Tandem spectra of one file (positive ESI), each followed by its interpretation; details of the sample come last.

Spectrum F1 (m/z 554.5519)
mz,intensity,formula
55.0531,11,C4H7+
57.0323,5,C3H5O+
57.0699,100,C4H9+
69.0698,10,C5H9+
70.0647,42,
71.0849,36,C5H11+
72.0836,5,
81.0706,4,
83.0871,6,
85.1005,5,C6H13+
88.0762,35,
95.0865,4,C7H11+
102.0897,4,
106.0856,6,
Annotation: Tentative composition C35H72NO3+. Eluted at 2.9 min.

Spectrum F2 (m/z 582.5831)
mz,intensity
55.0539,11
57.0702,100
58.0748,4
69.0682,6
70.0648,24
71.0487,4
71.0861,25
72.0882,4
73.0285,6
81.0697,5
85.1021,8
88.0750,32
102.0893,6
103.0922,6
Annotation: Tentative formulas, best first: C37H76NO3+ 0.58. If right, neutral C37H75NO3, [M+H]+. Under C37H76NO3+: peaks explained: 88.0750 C4H10NO+, 85.1021 C6H13+, 81.0697 C6H9+, 73.0285 C3H5O2+, 71.0861 C5H11+, 71.0487 C4H7O+, 70.0648 C4H8N+, 69.0682 C5H9+, 57.0702 C4H9+, 55.0539 C4H7+. Eluted at 2.9 min.

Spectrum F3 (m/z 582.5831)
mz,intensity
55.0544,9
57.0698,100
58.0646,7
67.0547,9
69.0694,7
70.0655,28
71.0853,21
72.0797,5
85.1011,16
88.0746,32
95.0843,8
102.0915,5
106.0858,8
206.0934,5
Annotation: Low-mass fragments fit 106.0858 C4H12NO2+, 88.0746 C4H10NO+, 85.1011 C6H13+, 71.0853 C5H11+, 70.0655 C4H8N+, 69.0694 C5H9+, 67.0547 C5H7+, 58.0646 C3H8N+, 57.0698 C4H9+, 55.0544 C4H7+. Often a marker: 70.0655 (proline immonium); isomers are possible. Tentative formulas, best first: C37H76NO3+ 0.44. Eluted at 2.8 min.

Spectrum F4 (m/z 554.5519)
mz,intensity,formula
55.0536,6,C4H7+
57.0696,100,C4H9+
58.0727,16,
67.0541,7,C5H7+
70.0658,37,
71.0849,22,C5H11+
74.0598,8,
83.0874,6,
85.1003,15,C6H13+
86.0595,6,
88.0747,34,
95.0844,8,C7H11+
98.0700,6,
102.0900,10,
Annotation: Tentative composition C35H72NO3+. Eluted at 2.7 min.

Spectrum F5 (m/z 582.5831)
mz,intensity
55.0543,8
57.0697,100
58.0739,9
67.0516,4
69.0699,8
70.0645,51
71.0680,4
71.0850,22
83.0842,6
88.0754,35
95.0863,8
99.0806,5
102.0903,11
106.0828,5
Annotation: Tentative formulas, best first: C37H76NO3+ 0.59. If right, neutral C37H75NO3, [M+H]+. Under C37H76NO3+: main product ions: 102.0903 C5H12NO+, 99.0806 C6H11O+, 95.0863 C7H11+, 88.0754 C4H10NO+, 83.0842 C6H11+, 71.0850 C5H11+, 70.0645 C4H8N+, 69.0699 C5H9+, 57.0697 C4H9+, 55.0543 C4H7+. Eluted at 2.9 min.

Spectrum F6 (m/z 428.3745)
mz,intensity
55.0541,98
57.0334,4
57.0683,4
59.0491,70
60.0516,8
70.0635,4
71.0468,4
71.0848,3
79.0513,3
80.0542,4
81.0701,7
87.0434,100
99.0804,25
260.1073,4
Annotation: Tentative formulas, best first: C25H50NO4+ 0.53. Under C25H50NO4+: main product ions: 99.0804 C6H11O+, 87.0434 C4H7O2+, 81.0701 C6H9+, 70.0635 C4H8N+, 59.0491 C3H7O+, 57.0683 C4H9+, 55.0541 C4H7+. Eluted at 2.8 min.

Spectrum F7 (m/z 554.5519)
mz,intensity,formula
55.0550,12,C4H7+
57.0700,100,C4H9+
67.0516,5,
69.0692,10,C5H9+
70.0653,44,
71.0861,29,C5H11+
72.0878,5,
85.1011,8,C6H13+
86.0639,4,
88.0757,34,
102.0898,14,
108.0465,4,
510.2796,4,
541.3315,5,
Annotation: Tentative composition C35H72NO3+. Eluted at 2.9 min.

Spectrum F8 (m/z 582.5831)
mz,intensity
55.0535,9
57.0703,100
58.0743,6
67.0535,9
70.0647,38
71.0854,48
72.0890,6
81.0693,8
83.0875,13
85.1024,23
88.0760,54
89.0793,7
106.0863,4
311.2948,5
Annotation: Tentative formulas, best first: C37H76NO3+ 0.57. If right, neutral C37H75NO3, [M+H]+. Under C37H76NO3+: assigned ions: 311.2948 C20H39O2+, 106.0863 C4H12NO2+, 88.0760 C4H10NO+, 85.1024 C6H13+, 81.0693 C6H9+, 71.0854 C5H11+, 70.0647 C4H8N+, 67.0535 C5H7+, 57.0703 C4H9+, 55.0535 C4H7+. Eluted at 3.0 min.

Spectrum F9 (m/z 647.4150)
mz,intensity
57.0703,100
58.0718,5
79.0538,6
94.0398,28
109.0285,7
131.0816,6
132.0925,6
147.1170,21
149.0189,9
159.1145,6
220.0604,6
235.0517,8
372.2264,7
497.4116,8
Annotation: Low-mass fragments fit 147.1170 C11H15+, 57.0703 C4H9+. Eluted at 3.0 min.

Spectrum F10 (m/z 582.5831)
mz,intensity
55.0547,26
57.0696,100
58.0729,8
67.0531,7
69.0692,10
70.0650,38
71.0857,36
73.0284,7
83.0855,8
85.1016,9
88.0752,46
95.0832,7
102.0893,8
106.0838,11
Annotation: Tentative formulas, best first: C37H76NO3+ 0.50. If right, neutral C37H75NO3, [M+H]+. Under C37H76NO3+: peaks explained: 88.0752 C4H10NO+, 85.1016 C6H13+, 83.0855 C6H11+, 73.0284 C3H5O2+, 71.0857 C5H11+, 70.0650 C4H8N+, 69.0692 C5H9+, 67.0531 C5H7+, 57.0696 C4H9+, 55.0547 C4H7+. Eluted at 2.9 min.

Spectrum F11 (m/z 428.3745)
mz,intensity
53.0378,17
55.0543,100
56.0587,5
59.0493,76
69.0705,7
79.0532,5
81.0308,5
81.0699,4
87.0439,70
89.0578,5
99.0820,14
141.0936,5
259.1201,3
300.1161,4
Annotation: Tentative formulas, best first: C25H50NO4+ 0.54. Under C25H50NO4+: main product ions: 87.0439 C4H7O2+, 79.0532 C6H7+, 69.0705 C5H9+, 59.0493 C3H7O+, 55.0543 C4H7+, 53.0378 C4H5+. Eluted at 2.7 min.

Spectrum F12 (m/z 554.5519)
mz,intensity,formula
55.0170,5,C3H3O+
55.0551,6,C4H7+
57.0701,100,C4H9+
58.0717,5,
67.0533,5,C5H7+
68.0488,6,
70.0645,33,
71.0672,6,
71.0862,10,C5H11+
73.0282,6,C3H5O2+
83.0835,4,
85.1004,6,C6H13+
88.0752,35,
525.2976,6,
Annotation: Tentative composition C35H72NO3+. Eluted at 2.9 min.

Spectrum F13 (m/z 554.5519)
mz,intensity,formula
55.0548,18,C4H7+
57.0699,100,C4H9+
58.0720,11,
67.0531,6,C5H7+
70.0656,49,
71.0850,29,C5H11+
73.0270,7,C3H5O2+
88.0761,46,
95.0866,12,C7H11+
97.0280,5,C5H5O2+
102.0920,12,
109.0996,6,C8H13+
133.0633,5,
209.0996,6,
Annotation: Tentative composition C35H72NO3+. Eluted at 2.8 min.

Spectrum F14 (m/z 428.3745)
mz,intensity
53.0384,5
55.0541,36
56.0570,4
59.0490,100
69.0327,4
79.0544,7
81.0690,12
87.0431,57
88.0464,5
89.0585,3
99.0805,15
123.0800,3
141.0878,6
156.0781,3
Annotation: Low-mass fragments fit 87.0431 C4H7O2+, 79.0544 C6H7+, 59.0490 C3H7O+, 55.0541 C4H7+. Tentative formulas, best first: C25H50NO4+ 0.41. Eluted at 2.7 min.

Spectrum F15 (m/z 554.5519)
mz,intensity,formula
55.0536,15,C4H7+
57.0694,100,C4H9+
58.0649,8,
58.0729,7,
70.0647,33,
71.0682,7,
71.0854,42,C5H11+
81.0679,6,
85.1006,10,C6H13+
88.0762,33,
95.0853,5,C7H11+
104.0677,5,
106.0850,8,
110.0347,6,
Annotation: Tentative composition C35H72NO3+. Eluted at 2.9 min.

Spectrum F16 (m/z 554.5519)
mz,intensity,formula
55.0543,10,C4H7+
57.0699,100,C4H9+
58.0741,5,
69.0692,12,C5H9+
70.0653,26,
71.0677,5,
71.0849,19,C5H11+
73.0277,5,C3H5O2+
81.0688,4,C6H9+
85.1023,5,C6H13+
88.0753,29,
95.0858,7,C7H11+
96.0871,5,
109.1023,5,C8H13+
Annotation: Tentative composition C35H72NO3+. Eluted at 2.9 min.

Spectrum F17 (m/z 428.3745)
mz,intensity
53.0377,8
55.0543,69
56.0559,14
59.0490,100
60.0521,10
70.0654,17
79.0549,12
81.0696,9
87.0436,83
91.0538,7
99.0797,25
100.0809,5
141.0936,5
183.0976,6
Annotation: Low-mass fragments fit 87.0436 C4H7O2+, 79.0549 C6H7+, 70.0654 C4H8N+, 59.0490 C3H7O+, 55.0543 C4H7+. Often a marker: 70.0654 (proline immonium); isomers are possible. Tentative formulas, best first: C25H50NO4+ 0.32. Eluted at 2.8 min.

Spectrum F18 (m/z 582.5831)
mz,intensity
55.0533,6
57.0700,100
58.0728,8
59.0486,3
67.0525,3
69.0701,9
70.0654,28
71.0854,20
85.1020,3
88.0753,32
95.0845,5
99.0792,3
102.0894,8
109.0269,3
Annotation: Tentative formulas, best first: C37H76NO3+ 0.55. If right, neutral C37H75NO3, [M+H]+. Under C37H76NO3+: main product ions: 102.0894 C5H12NO+, 95.0845 C7H11+, 88.0753 C4H10NO+, 71.0854 C5H11+, 70.0654 C4H8N+, 69.0701 C5H9+, 57.0700 C4H9+, 55.0533 C4H7+. Eluted at 3.0 min.

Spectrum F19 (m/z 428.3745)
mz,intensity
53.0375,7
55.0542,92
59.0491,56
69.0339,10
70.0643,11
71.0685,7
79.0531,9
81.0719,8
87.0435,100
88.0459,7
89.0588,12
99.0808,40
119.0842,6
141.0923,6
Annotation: Tentative formulas, best first: C25H50NO4+ 0.54. Under C25H50NO4+: assigned ions: 119.0842 C9H11+, 99.0808 C6H11O+, 87.0435 C4H7O2+, 79.0531 C6H7+, 70.0643 C4H8N+, 69.0339 C4H5O+, 59.0491 C3H7O+, 55.0542 C4H7+, 53.0375 C4H5+. Eluted at 2.8 min.

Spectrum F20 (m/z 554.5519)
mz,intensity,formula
55.0535,21,C4H7+
57.0702,100,C4H9+
58.0742,6,
69.0707,10,C5H9+
70.0651,46,
71.0698,5,
71.0849,20,C5H11+
83.0840,7,C6H11+
85.1001,12,C6H13+
87.0439,6,C4H7O2+
88.0756,46,
95.0866,8,C7H11+
102.0920,12,
106.0861,7,
Annotation: Tentative composition C35H72NO3+. Eluted at 2.8 min.

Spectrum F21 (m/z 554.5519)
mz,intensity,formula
55.0541,10,C4H7+
57.0702,100,C4H9+
58.0649,12,
58.0720,7,
68.0491,4,
69.0702,24,C5H9+
70.0651,62,
71.0853,33,C5H11+
85.0993,5,C6H13+
88.0747,41,
93.0704,4,C7H9+
95.0820,7,
102.0915,8,
106.0876,8,
Annotation: Tentative composition C35H72NO3+. Eluted at 2.9 min.

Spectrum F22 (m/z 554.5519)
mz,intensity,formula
55.0535,27,C4H7+
57.0702,100,C4H9+
60.0436,8,
70.0654,42,
71.0853,37,C5H11+
73.0273,7,C3H5O2+
81.0675,7,
85.0998,11,C6H13+
87.0434,5,C4H7O2+
88.0748,45,
102.0926,6,
106.0853,9,
109.0647,6,C7H9O+
109.1024,6,C8H13+
Annotation: Tentative composition C35H72NO3+. Eluted at 2.8 min.

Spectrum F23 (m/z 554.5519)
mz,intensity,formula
55.0537,6,C4H7+
57.0700,100,C4H9+
58.0644,4,
70.0659,35,
71.0677,3,
71.0852,22,C5H11+
81.0707,6,C6H9+
83.0828,8,
85.1001,9,C6H13+
88.0748,49,
95.0853,4,
102.0906,7,
106.0841,4,
516.5364,3,
Annotation: Tentative composition C35H72NO3+. Eluted at 2.9 min.

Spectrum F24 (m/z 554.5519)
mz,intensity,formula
55.0551,9,C4H7+
57.0343,5,C3H5O+
57.0702,100,C4H9+
67.0514,7,
69.0709,9,C5H9+
70.0654,44,
71.0845,20,C5H11+
81.0706,6,C6H9+
83.0845,3,
85.1008,6,C6H13+
88.0759,22,
89.0774,4,
95.0855,6,C7H11+
102.0921,8,
Annotation: Tentative composition C35H72NO3+. Eluted at 2.9 min.

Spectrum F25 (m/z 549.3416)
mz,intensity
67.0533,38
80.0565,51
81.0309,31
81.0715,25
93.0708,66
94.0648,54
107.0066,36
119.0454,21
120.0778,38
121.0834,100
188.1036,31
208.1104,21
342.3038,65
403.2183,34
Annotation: Low-mass fragments fit 93.0708 C7H9+. Eluted at 2.7 min.

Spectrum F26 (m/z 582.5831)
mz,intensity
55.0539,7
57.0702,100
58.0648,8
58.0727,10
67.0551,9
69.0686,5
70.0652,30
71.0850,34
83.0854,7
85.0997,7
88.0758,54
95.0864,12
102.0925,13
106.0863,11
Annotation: Tentative formulas, best first: C37H76NO3+ 0.56. If right, neutral C37H75NO3, [M+H]+. Under C37H76NO3+: peaks explained: 106.0863 C4H12NO2+, 102.0925 C5H12NO+, 95.0864 C7H11+, 88.0758 C4H10NO+, 85.0997 C6H13+, 83.0854 C6H11+, 71.0850 C5H11+, 70.0652 C4H8N+, 69.0686 C5H9+, 67.0551 C5H7+, 58.0648 C3H8N+, 57.0702 C4H9+, 55.0539 C4H7+. Eluted at 2.8 min.

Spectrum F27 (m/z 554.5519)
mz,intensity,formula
55.0544,17,C4H7+
57.0703,100,C4H9+
67.0543,8,C5H7+
69.0690,8,C5H9+
70.0653,49,
71.0851,34,C5H11+
73.0277,4,C3H5O2+
85.1000,17,C6H13+
88.0756,49,
95.0831,5,
97.0265,4,C5H5O2+
97.1061,5,
102.0903,5,
524.2939,4,
Annotation: Tentative composition C35H72NO3+. Eluted at 2.9 min.

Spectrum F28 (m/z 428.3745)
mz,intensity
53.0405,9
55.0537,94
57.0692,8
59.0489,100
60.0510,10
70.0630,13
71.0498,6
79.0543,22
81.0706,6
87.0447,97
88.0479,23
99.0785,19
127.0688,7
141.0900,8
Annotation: Low-mass fragments fit 87.0447 C4H7O2+, 81.0706 C6H9+, 79.0543 C6H7+, 59.0489 C3H7O+, 57.0692 C4H9+, 55.0537 C4H7+. Tentative formulas, best first: C25H50NO4+ 0.49. Eluted at 2.8 min.

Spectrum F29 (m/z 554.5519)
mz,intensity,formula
55.0536,11,C4H7+
57.0699,100,C4H9+
58.0669,6,
69.0702,8,C5H9+
70.0654,50,
71.0853,32,C5H11+
72.0796,6,
72.0885,5,
73.0285,10,C3H5O2+
85.1001,14,C6H13+
88.0753,37,
95.0838,8,C7H11+
102.0902,11,
524.3035,6,
Annotation: Tentative composition C35H72NO3+. Eluted at 2.9 min.

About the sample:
Organism: Antarctic bacteria
MS platform: Agilent QTOF
Medium: IMA
Data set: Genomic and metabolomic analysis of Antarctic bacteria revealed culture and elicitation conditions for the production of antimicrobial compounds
Keywords: Metabolome, Antarctic, Bacteria
